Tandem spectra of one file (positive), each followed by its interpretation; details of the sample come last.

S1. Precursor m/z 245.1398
m/z 209.1185;1.000 [C12H17O3+ loss of 2 H2O] 227.1298;0.584 [C12H19O4+ loss of H2O] 181.1220;0.157 [C11H17O2+ loss of CH2O2 + H2O] 210.1200;0.130 228.1318;0.089 163.1105;0.078 [C11H15O+ loss of CH6O4] 199.1340;0.070 [C11H19O3+ loss of CH2O2] 191.1066;0.059 [C12H15O2+ loss of 3 H2O] 149.0967;0.053 [C10H13O+ loss of C2H8O4] 121.1019;0.050 [C9H13+] 131.0837;0.046 [C10H11+] 107.0874;0.037 93.0692;0.034 145.1007;0.034 245.1382;0.033 [C12H21O5+ precursor] 182.1249;0.029 125.0613;0.028 167.1056;0.028 121.0643;0.024 155.0723;0.024 153.0534;0.021.
Interpretation: Likely formula C12H20O5 ([M+H]+, ion C12H21O5+). RT = 3.7 min

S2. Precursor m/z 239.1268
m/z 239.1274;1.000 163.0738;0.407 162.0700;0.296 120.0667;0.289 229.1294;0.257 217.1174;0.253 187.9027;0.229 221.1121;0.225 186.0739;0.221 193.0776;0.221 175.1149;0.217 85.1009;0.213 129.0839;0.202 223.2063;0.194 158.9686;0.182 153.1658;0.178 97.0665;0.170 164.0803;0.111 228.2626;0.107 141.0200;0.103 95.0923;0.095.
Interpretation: Composition C13H19O4+; not identified further. A better scan would help confirm this. Some main peaks are unassigned, so the spectrum may be mixed. RT = 4.2 min

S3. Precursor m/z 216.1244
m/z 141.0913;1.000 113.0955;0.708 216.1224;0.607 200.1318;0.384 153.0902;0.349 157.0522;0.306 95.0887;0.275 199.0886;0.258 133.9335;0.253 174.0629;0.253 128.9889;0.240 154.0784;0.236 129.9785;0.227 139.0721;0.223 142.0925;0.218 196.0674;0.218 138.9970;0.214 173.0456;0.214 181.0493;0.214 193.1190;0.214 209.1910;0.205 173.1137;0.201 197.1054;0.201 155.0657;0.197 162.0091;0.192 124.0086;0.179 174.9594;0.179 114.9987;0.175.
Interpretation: Ion formula probably C10H18NO4+. Some main peaks are unassigned, so the spectrum may be mixed. RT = 2.5 min

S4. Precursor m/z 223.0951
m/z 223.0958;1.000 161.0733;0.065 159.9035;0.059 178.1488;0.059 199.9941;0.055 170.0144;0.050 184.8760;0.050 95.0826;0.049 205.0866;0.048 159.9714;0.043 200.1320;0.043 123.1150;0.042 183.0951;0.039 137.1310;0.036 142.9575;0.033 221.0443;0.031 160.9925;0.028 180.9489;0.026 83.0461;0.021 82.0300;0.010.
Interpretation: Ion formula probably C10H16NaO4+. Another ion of the same compound would help confirm this. RT = 2.2 min

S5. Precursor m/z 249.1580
m/z 136.0728;1.000 [C6H11NNaO+] 114.0934;0.128 238.9448;0.086 154.0815;0.072 157.1071;0.067 155.0806;0.066 207.1036;0.066 199.0598;0.060 168.0581;0.058 212.0708;0.058 183.0861;0.055 136.0145;0.053 187.0661;0.053 205.0740;0.053 127.0703;0.052 157.0448;0.048 130.9971;0.046 217.0645;0.046 136.9725;0.034 137.0867;0.028 137.1752;0.020.
Interpretation: Ion formula probably C12H22N2NaO2+. A better scan would help confirm this. RT = 1.5 min

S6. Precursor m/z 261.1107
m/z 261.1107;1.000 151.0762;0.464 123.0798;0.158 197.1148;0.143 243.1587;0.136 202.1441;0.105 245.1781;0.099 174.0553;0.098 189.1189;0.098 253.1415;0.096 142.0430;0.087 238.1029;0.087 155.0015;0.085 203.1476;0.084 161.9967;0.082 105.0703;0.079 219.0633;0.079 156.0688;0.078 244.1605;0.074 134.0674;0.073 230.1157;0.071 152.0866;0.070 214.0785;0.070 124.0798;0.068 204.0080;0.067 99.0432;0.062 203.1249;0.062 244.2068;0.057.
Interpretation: Ion formula probably C13H18NaO4+. Another ion of the same compound would help confirm this. RT = 4.1 min

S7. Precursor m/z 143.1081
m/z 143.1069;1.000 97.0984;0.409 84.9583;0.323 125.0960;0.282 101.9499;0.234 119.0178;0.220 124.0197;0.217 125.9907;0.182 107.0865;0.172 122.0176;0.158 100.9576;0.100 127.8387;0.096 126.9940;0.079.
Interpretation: Ion formula probably C8H15O2+. RT = 1.5 min

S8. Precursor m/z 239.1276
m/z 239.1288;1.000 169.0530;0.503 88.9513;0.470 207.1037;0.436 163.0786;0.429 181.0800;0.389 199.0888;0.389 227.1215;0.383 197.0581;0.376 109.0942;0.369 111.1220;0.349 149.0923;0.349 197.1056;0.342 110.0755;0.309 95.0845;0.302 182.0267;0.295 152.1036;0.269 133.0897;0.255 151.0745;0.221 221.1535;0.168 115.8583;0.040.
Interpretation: Ion formula probably C13H19O4+. A better scan would help confirm this. Some main peaks are unassigned, so the spectrum may be mixed. RT = 4.2 min

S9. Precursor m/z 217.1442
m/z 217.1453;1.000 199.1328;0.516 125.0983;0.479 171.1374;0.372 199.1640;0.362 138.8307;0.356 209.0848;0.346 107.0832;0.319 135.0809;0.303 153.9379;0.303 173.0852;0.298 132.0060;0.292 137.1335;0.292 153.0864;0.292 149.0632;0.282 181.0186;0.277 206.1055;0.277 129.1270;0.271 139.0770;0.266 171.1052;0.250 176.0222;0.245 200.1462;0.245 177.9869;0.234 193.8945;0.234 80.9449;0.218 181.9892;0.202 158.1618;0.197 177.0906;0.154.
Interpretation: Ion formula probably C11H21O4+. Some main peaks are unassigned, so the spectrum may be mixed. RT = 4.4 min

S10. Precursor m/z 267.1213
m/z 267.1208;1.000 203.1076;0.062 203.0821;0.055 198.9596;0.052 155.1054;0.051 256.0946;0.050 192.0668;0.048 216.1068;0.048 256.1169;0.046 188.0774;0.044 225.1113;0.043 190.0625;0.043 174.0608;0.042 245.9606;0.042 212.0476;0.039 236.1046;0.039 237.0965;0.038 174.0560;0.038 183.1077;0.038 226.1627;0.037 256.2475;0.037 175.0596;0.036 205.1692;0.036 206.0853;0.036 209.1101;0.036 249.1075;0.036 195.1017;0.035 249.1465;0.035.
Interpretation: Ion formula probably C12H20NaO5+. Another ion of the same compound would help confirm this. RT = 3.7 min

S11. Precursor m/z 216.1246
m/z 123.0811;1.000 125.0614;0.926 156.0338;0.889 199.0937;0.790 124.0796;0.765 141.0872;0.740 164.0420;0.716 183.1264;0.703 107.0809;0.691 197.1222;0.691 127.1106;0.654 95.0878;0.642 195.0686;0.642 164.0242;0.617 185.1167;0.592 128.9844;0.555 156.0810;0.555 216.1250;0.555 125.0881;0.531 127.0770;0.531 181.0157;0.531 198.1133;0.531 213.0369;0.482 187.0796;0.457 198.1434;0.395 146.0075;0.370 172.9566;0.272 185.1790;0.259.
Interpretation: Ion formula probably C10H18NO4+. Some main peaks are unassigned, so the spectrum may be mixed. RT = 2.3 min

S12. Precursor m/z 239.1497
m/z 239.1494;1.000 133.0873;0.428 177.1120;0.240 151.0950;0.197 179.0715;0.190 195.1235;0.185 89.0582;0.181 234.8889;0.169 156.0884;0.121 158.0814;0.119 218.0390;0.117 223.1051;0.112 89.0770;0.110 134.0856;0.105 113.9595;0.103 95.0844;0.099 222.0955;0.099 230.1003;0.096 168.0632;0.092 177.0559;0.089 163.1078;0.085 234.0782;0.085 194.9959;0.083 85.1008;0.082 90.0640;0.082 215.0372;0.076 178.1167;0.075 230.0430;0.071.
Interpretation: Ion formula probably C10H23O6+. A better scan would help confirm this. RT = 1.9 min

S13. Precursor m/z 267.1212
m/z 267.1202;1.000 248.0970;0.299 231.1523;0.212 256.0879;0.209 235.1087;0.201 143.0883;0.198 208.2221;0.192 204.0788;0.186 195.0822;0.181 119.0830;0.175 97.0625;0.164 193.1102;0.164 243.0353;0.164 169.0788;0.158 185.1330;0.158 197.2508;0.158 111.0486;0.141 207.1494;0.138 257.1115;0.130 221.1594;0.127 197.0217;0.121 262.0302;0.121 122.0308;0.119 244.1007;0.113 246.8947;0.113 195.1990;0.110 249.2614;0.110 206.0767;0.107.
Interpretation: Ion formula probably C12H20NaO5+. Another ion of the same compound would help confirm this. Some main peaks are unassigned, so the spectrum may be mixed. RT = 3.7 min

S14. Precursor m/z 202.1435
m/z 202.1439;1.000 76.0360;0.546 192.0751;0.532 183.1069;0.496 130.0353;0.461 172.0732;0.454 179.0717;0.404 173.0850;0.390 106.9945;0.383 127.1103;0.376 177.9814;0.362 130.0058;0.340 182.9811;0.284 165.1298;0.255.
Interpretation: Ion formula probably C10H20NO3+. A better scan would help confirm this. Some main peaks are unassigned, so the spectrum may be mixed. RT = 4.5 min

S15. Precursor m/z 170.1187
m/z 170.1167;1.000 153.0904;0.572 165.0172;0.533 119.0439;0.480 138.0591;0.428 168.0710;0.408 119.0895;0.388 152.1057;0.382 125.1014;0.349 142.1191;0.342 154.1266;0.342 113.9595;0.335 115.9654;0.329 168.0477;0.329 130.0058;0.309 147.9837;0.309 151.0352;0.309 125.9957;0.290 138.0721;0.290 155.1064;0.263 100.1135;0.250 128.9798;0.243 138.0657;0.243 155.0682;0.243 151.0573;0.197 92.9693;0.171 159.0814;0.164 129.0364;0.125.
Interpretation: Ion formula probably C9H16NO2+. Some main peaks are unassigned, so the spectrum may be mixed. RT = 2.7 min

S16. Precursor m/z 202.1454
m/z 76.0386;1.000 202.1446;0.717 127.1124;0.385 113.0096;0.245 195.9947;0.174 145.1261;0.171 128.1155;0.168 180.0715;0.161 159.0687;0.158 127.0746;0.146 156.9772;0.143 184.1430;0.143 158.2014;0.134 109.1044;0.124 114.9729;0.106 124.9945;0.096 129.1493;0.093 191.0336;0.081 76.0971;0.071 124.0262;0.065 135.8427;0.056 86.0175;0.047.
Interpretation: Likely formula C10H19NO3 ([M+H]+, ion C10H20NO3+). RT = 4.3 min

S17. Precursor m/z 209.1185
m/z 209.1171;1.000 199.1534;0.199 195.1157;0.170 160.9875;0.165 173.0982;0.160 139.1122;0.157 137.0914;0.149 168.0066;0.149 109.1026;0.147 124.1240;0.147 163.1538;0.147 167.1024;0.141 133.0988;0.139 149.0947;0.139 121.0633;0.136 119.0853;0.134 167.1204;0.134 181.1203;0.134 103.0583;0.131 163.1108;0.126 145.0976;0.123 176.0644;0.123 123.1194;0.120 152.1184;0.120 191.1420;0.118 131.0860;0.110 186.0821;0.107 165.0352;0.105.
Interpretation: Ion formula probably C12H17O3+. RT = 3.7 min

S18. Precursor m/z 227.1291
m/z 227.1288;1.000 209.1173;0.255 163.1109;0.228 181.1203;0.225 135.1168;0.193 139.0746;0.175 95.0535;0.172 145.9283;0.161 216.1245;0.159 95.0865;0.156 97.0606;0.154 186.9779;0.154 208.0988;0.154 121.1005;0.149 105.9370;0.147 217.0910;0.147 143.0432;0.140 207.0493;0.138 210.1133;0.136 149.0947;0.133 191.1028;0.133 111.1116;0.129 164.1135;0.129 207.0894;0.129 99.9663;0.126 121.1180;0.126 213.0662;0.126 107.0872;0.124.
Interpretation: Ion formula probably C12H19O4+. Some main peaks are unassigned, so the spectrum may be mixed. RT = 3.8 min

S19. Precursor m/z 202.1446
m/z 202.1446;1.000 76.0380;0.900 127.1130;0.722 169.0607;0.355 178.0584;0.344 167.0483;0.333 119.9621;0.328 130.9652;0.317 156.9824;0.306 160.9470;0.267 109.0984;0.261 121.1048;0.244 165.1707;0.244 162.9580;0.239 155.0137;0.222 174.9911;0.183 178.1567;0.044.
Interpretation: Likely formula C10H19NO3 ([M+H]+, ion C10H20NO3+). RT = 4.3 min

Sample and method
Species: Homo sapiens
MS platform: maXis
Extract: ethanol-water (1:1)
Time: 4 months after first collection (Time2)
Method: maXis Impact, ESI positive
Material: hand skin swab
Project: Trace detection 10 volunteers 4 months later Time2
